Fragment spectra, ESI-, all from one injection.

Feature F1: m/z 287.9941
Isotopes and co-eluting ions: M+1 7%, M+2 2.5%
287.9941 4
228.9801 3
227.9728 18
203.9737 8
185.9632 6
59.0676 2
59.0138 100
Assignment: Losses from the precursor: C2H4O2 to 227.9728. Tentative formulas, best first: C8H8N3O5P2-, score 0.61. Top candidate: [M-H]- of C8H9N3O5P2. Assuming C8H8N3O5P2-: assigned ions: 227.9728 C6H4N3O3P2-, 203.9737 C4H4N3O3P2-, 59.0138 C2H3O2-. RT 817 s. Energy setting: 30.

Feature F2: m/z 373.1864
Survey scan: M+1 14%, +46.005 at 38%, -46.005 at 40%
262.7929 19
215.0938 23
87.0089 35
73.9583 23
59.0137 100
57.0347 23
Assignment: Best ion formula, uncertain: C18H29O8-. Estimated probability 0.65. RT 817 s. Energy setting: 30.
Annotated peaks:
m/z 87.0089 C3H3O3-
m/z 59.0137 C2H3O2-
m/z 57.0347 C3H5O-

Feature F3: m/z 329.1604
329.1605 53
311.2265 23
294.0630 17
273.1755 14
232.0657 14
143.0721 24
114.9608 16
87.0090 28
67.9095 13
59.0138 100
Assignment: Best ion formula, uncertain: C16H25O7-. A better scan would help confirm this. Estimated probability 0.88. The spectrum may be mixed. RT 817 s. Energy setting: 30.
Annotated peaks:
m/z 329.1605 C16H25O7- precursor
m/z 143.0721 C7H11O3-
m/z 87.0090 C3H3O3-
m/z 59.0138 C2H3O2-

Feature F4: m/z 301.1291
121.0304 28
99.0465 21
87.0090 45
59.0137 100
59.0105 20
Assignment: Composition C14H21O7-; not identified further. A better scan would help confirm this. Estimated probability 0.96. The spectrum may be mixed. RT 817 s. Energy setting: 30.
Annotated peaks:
m/z 121.0304 C7H5O2-
m/z 87.0090 C3H3O3-
m/z 59.0137 C2H3O2-

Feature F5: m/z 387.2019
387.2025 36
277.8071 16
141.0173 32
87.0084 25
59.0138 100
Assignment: Best ion formula, uncertain: C19H31O8-. Estimated probability 0.57. The spectrum may be mixed. RT 817 s. Energy setting: 30.
Annotated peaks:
m/z 387.2025 C19H31O8- precursor
m/z 87.0084 C3H3O3-
m/z 59.0138 C2H3O2-

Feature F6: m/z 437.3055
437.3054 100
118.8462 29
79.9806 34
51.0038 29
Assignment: Best ion formula, uncertain: C29H41O3-. A better scan would help confirm this. The spectrum may be mixed. RT 818 s. Energy setting: 30.

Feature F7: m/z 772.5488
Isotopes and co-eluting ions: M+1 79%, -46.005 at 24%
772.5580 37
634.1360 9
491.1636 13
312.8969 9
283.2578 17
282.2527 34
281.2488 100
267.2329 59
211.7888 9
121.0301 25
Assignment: Best ion formula, uncertain: C42H79NO9P-. Estimated probability 0.59. RT 818 s. Energy setting: 30.
Annotated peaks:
m/z 772.5580 C42H79NO9P- precursor
m/z 281.2488 C18H33O2-
m/z 267.2329 C17H31O2-
m/z 121.0301 C7H5O2-

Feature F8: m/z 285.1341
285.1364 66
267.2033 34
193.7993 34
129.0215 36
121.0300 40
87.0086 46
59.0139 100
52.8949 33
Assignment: Composition C14H21O6-; not identified further. A better scan would help confirm this. Estimated probability 0.97. The spectrum may be mixed. RT 818 s. Energy setting: 30.
Annotated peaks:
m/z 285.1364 C14H21O6- precursor
m/z 121.0300 C7H5O2-
m/z 87.0086 C3H3O3-
m/z 59.0139 C2H3O2-

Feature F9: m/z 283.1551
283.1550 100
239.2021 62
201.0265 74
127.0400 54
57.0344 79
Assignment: Composition C15H23O5-; not identified further. A better scan would help confirm this. The spectrum may be mixed. RT 818 s. Energy setting: 30.

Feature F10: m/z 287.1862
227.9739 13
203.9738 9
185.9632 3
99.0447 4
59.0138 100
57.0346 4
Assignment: Best ion formula, uncertain: C15H27O5-. This ion alone may not settle the call. Estimated probability 0.83. The spectrum may be mixed. RT 818 s. Energy setting: 30.
Annotated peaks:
m/z 59.0138 C2H3O2-

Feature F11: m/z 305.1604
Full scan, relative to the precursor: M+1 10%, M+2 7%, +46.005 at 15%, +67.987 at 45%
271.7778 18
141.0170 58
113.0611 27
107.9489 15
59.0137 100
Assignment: Best ion formula, uncertain: C14H25O7-. A better scan would help confirm this. Estimated probability 0.80. RT 818 s. Energy setting: 30.
Annotated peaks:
m/z 113.0611 C6H9O2-
m/z 59.0137 C2H3O2-

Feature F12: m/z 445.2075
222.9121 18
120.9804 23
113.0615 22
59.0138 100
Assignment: Best ion formula, uncertain: C21H33O10-. A better scan would help confirm this. Estimated probability 0.77. The spectrum may be mixed. RT 818 s. Energy setting: 30.
Annotated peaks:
m/z 113.0615 C6H9O2-
m/z 59.0138 C2H3O2-

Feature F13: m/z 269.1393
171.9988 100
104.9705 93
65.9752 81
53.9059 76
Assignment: Best ion formula, uncertain: C14H21O5-. A better scan would help confirm this. The spectrum may be mixed. RT 818 s. Energy setting: 30.

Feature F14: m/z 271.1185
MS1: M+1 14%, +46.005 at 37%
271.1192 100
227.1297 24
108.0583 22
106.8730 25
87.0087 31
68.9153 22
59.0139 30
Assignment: Best ion formula, uncertain: C13H19O6-. A better scan would help confirm this. Estimated probability 0.88. RT 819 s. Energy setting: 30.
Annotated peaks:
m/z 271.1192 C13H19O6- precursor
m/z 227.1297 C12H19O4- loss of CO2
m/z 108.0583 C7H8O-•
m/z 87.0087 C3H3O3-
m/z 59.0139 C2H3O2-

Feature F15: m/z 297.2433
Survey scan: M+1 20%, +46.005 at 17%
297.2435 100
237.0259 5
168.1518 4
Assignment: Best ion formula, uncertain: C18H33O3-. A better scan would help confirm this. RT 819 s. Energy setting: 30.

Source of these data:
Species: Caenorhabditis elegans
Instrument: Thermo Orbitrap ID-X Tribrid
Preparation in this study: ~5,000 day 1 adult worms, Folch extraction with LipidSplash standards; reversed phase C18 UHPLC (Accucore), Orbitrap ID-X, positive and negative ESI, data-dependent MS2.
Genotype: osm-8(dr170) mutant
Medium: NGM plates with OP50, 51 mM NaCl
Material: whole worms (day 1 adults)
Time: day 1 adult
Method: negative mode lipidomics, C18
Project: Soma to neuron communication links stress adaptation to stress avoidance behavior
